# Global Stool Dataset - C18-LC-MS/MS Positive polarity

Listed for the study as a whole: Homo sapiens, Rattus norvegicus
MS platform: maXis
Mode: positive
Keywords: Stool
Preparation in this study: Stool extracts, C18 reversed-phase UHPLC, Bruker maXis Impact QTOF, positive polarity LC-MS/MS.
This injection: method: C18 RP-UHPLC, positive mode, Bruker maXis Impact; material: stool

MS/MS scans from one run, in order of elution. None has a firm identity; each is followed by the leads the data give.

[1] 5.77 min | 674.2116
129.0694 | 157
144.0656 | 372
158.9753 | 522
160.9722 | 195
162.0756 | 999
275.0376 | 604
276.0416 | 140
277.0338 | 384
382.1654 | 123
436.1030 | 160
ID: Low-mass fragments fit 144.0656 C6H10NO3+, 129.0694 C10H9+. No confident formula. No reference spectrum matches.

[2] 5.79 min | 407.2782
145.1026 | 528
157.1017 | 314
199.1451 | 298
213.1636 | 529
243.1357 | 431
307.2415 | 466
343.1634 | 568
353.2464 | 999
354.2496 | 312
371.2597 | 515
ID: Composition C24H39O5+; not identified further.

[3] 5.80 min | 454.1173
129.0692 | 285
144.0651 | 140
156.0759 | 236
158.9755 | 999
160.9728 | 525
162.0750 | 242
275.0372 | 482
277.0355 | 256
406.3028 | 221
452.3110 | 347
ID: Low-mass fragments fit 156.0759 C6H10N3O2+, 144.0651 C6H10NO3+, 129.0692 C10H9+. No confident formula. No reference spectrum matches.

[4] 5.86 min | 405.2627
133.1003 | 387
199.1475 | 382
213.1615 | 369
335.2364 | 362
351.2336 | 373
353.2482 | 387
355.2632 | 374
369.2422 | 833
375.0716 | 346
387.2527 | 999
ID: Composition C24H37O5+; not identified further.

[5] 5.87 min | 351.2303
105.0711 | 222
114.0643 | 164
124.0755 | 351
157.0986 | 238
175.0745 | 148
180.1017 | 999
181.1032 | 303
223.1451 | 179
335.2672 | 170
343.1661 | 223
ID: Tentative composition C24H31O2+. Possibly formed in the source. Much of the strong signal is not assigned to this ion.

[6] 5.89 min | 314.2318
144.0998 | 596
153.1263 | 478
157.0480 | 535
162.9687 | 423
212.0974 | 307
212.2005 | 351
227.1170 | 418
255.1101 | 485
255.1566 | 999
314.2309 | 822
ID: Losses from the precursor: C3H9N to 255.1566. No confident formula. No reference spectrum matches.

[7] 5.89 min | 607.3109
124.0764 | 46 [C7H10NO+]
166.0853 | 45 [C9H12NO2+]
180.1012 | 999 [C10H14NO2+]
181.1031 | 114
182.0824 | 46
301.1542 | 346 [C17H21N2O3+]
302.1571 | 65
303.1684 | 220 [C17H23N2O3+]
317.1480 | 66 [C17H21N2O4+]
484.2410 | 74 [C26H34N3O6+ loss of C7H9NO]
ID: Ion C33H43N4O7+, likely [M+H]+ of C33H42N4O7; structure open. Likely class: Tetrapyrroles and derivatives. (p = 0.84)

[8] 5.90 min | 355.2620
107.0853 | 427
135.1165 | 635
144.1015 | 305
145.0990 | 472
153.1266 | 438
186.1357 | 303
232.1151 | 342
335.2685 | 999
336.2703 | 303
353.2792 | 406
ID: Tentative composition C24H35O2+. Much of the strong signal is not assigned to this ion.

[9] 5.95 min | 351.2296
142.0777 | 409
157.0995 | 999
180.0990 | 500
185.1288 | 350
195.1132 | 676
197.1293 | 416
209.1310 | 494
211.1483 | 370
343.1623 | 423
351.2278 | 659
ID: No confident formula. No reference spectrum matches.

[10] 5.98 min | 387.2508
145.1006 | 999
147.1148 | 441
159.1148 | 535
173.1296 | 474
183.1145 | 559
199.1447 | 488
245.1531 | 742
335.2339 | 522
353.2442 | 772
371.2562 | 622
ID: Low-mass fragments fit 145.1006 C11H13+. Formula candidates: C22H36NaO4+ (95% of fragment height). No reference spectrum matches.

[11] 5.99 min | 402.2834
107.0851 | 134 [C8H11+]
121.1001 | 173 [C9H13+]
137.1319 | 239 [C10H17+]
155.1420 | 410 [C10H19O+]
163.1477 | 365 [C12H19+]
323.2355 | 127
341.2456 | 137
351.2274 | 163
369.2405 | 260
402.2823 | 999 [precursor]
ID: Ion C21H40NO6+, likely [M+H]+ of C21H39NO6; structure open. (p = 0.73)

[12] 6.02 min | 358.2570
95.0853 | 603 [C7H11+]
133.0997 | 126
137.1315 | 999 [C10H17+]
144.1006 | 215 [C7H14NO2+]
145.0974 | 103
155.1422 | 345 [C10H19O+]
298.0814 | 154
329.0618 | 275
356.2614 | 222
358.2556 | 754 [precursor]
ID: Tentative composition C19H36NO5+. The call may need more than this one scan. (p = 0.54)

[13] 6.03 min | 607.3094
124.0740 | 88
164.0690 | 70
180.1006 | 999 [C10H14NO2+]
181.1046 | 90
182.0795 | 123
287.1374 | 86 [C16H19N2O3+]
301.1519 | 163
303.1685 | 322 [C17H23N2O3+]
482.2249 | 71 [C26H32N3O6+ loss of C7H11NO]
484.2384 | 84
ID: Ion C33H43N4O7+, likely [M+H]+ of C33H42N4O7; structure open. Likely class: Tetrapyrroles and derivatives. (p = 0.75)

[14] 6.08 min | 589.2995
343.1637 | 352 [C19H23N2O4+]
348.2055 | 241 [C22H26N3O+]
392.1933 | 161
406.2092 | 178
421.2320 | 175 [C22H33N2O6+ loss of C11H8N2]
464.2159 | 999 [C26H30N3O5+ loss of C7H11NO]
465.2217 | 736 [C26H31N3O5+•]
466.2281 | 495
467.2355 | 232
589.2993 | 261 [precursor]
ID: Ion C33H41N4O6+, likely [M+H]+ of C33H40N4O6; structure open. Likely class: Tetrapyrroles and derivatives. (p = 0.86).
Possible structures for C33H40N4O6 [M+H]+ (probability): CC=C1C(=CC2=NC(=Cc3[nH]c(CC4NC(=O)C(CC)=C4C)c(C)c3CCC(=O)O)C(CCC(=O)O)=C2C)NC(=O)C1C (in silico), p=13%; not listed, p=87%

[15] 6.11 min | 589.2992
343.1626 | 319 [C19H23N2O4+]
346.1909 | 196 [C22H24N3O+]
348.2041 | 219
406.2089 | 218
421.2329 | 248 [C22H33N2O6+ loss of C11H8N2]
464.2153 | 999 [C26H30N3O5+ loss of C7H11NO]
465.2214 | 853
466.2294 | 399 [C26H32N3O5+ loss of C7H9NO]
467.2362 | 136
589.2998 | 236 [precursor]
ID: Ion C33H41N4O6+, likely [M+H]+ of C33H40N4O6; structure open. Likely class: Tetrapyrroles and derivatives. (p = 0.86).
Possible structures for C33H40N4O6 [M+H]+ (probability): CC=C1C(=CC2=NC(=Cc3[nH]c(CC4NC(=O)C(CC)=C4C)c(C)c3CCC(=O)O)C(CCC(=O)O)=C2C)NC(=O)C1C (in silico), p=13%; not listed, p=87%

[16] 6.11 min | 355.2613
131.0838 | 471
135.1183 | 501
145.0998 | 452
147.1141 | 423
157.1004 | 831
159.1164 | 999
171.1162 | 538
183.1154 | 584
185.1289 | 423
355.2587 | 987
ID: Low-mass fragments fit 171.1162 C13H15+, 159.1164 C12H15+, 157.1004 C12H13+. No confident formula. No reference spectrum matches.

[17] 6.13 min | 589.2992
333.1808 | 153 [C18H25N2O4+]
343.1631 | 191 [C19H23N2O4+]
346.1896 | 171 [C22H24N3O+]
348.2049 | 312 [C22H26N3O+]
392.1942 | 191 [C23H26N3O3+ loss of C10H15NO3]
406.2096 | 226 [C24H28N3O3+ loss of C9H13NO3]
421.2336 | 258
464.2152 | 999 [C26H30N3O5+ loss of C7H11NO]
465.2213 | 830
466.2273 | 409
ID: Ion C33H41N4O6+, likely [M+H]+ of C33H40N4O6; structure open. Likely class: Tetrapyrroles and derivatives. (p = 0.87).
Possible structures for C33H40N4O6 [M+H]+ (probability): CC=C1C(=CC2=NC(=Cc3[nH]c(CC4NC(=O)C(CC)=C4C)c(C)c3CCC(=O)O)C(CCC(=O)O)=C2C)NC(=O)C1C (in silico), p=13%; not listed, p=87%

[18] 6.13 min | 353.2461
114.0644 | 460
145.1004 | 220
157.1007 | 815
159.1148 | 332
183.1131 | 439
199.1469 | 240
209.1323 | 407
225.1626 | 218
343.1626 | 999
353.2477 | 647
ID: Tentative composition C24H33O2+. This ion alone may not settle the call. Much of the strong signal is not assigned to this ion.

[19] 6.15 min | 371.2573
143.0855 | 448 [C11H11+]
145.1007 | 632 [C11H13+]
159.1169 | 495 [C12H15+]
173.1305 | 383
199.1461 | 461
211.1466 | 390 [C16H19+ loss of C8H16O3]
213.1617 | 431
353.2457 | 760 [C24H33O2+ loss of H2O]
355.2611 | 999
371.2552 | 621 [precursor]
ID: Composition C24H35O3+; not identified further. Likely class: Steroids and steroid derivatives. (p = 1.00)

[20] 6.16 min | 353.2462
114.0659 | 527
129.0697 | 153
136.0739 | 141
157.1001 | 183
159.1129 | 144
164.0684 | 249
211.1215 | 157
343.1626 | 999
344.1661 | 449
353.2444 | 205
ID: Composition C24H33O2+; not identified further. This ion alone may not settle the call. Much of the strong signal is not assigned to this ion.

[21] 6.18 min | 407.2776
197.1308 | 377 [C15H17+]
209.1314 | 329 [C16H17+ loss of C8H22O5]
211.1471 | 342 [C16H19+ loss of C8H20O5]
243.1365 | 326
305.2247 | 665 [C23H29+ loss of CH10O5]
323.2356 | 607 [C23H31O+ loss of CH8O4]
351.2300 | 999
353.2446 | 543 [C24H33O2+ loss of 3 H2O]
369.2409 | 531
371.2565 | 420 [C24H35O3+ loss of 2 H2O]
ID: Composition C24H39O5+; not identified further. Likely class: Steroids and steroid derivatives. (p = 1.00)

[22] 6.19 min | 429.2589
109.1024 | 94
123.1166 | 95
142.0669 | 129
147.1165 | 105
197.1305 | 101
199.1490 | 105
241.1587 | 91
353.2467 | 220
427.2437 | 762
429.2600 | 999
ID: Composition C24H38NaO5+; not identified further. This ion alone may not settle the call.

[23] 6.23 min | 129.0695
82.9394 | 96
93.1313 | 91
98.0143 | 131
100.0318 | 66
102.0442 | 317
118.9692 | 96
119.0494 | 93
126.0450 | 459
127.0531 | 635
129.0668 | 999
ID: Tentative composition C10H9+. The call may need more than this one scan.

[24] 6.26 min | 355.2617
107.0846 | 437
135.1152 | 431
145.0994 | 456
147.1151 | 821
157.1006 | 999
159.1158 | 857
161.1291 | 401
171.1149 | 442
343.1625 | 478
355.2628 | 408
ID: Tentative composition C24H35O2+. This scan alone may not settle the call. Much of the strong signal is not assigned to this ion.

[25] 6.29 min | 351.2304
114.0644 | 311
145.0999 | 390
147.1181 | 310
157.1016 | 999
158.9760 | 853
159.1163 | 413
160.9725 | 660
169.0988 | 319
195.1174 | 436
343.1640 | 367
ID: Tentative composition C24H31O2+.

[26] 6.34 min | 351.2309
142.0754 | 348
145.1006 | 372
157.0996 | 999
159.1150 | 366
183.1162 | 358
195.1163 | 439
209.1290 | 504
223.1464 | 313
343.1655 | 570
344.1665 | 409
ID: Tentative composition C24H31O2+. This scan alone may not settle the call. Much of the strong signal is not assigned to this ion.

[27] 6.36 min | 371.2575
135.1157 | 518 [C10H15+]
143.0838 | 432
145.0996 | 611
157.1003 | 999 [C12H13+]
159.1168 | 524 [C12H15+]
183.1172 | 444 [C14H15+ loss of C10H20O3]
185.1312 | 519 [C14H17+ loss of C10H18O3]
211.1491 | 556
225.1624 | 396 [C17H21+ loss of C7H14O3]
355.2622 | 545
ID: Ion C24H35O3+, likely [M+H-2H2O]+ of C24H38O5; structure open. Likely class: Steroids and steroid derivatives. This scan alone may not settle the call. (p = 0.76).
Possible structures for C24H38O5 [M+H-2H2O]+ (probability): CC(CCC(=O)O)C1CCC2C3C(O)CC4CC(O)CCC4(C)C3C=C(O)C12C, p=17%; not listed, p=83%

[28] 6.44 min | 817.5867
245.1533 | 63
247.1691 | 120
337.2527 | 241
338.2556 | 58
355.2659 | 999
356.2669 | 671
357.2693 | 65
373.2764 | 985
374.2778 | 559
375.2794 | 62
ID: Tentative composition C48H81O10+. This ion alone may not settle the call.

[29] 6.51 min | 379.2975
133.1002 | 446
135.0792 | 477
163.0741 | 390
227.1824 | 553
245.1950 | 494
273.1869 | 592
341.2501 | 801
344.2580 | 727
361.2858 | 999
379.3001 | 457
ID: Losses from the precursor: H2O to 361.2858. Low-mass fragments fit 133.1002 C10H13+. No confident formula. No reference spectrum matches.

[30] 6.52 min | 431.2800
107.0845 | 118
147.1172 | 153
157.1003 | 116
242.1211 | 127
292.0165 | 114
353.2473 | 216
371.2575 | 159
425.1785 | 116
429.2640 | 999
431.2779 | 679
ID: Tentative composition C26H39O5+.

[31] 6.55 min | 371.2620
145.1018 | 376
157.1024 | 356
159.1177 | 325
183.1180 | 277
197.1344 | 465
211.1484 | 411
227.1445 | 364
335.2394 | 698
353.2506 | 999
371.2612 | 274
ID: Losses from the precursor: H2O to 353.2506, 2 H2O to 335.2394. Low-mass fragments fit 145.1018 C11H13+. Formula candidates: C21H39O3S+ (54% of fragment height). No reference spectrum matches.

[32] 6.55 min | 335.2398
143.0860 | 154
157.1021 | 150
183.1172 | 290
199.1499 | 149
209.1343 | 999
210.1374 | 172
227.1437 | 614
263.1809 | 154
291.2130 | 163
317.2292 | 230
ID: Losses from the precursor: H2O to 317.2292. No confident formula. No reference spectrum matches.

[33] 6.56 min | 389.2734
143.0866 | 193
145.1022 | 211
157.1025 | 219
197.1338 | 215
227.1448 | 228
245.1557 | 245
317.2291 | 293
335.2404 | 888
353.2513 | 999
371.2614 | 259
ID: Losses from the precursor: H2O to 371.2614, 2 H2O to 353.2513, 3 H2O to 335.2404. No confident formula. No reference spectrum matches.

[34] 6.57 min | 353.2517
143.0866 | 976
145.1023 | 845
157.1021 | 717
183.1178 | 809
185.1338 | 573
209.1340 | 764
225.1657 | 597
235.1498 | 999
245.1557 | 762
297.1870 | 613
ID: No confident formula. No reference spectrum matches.
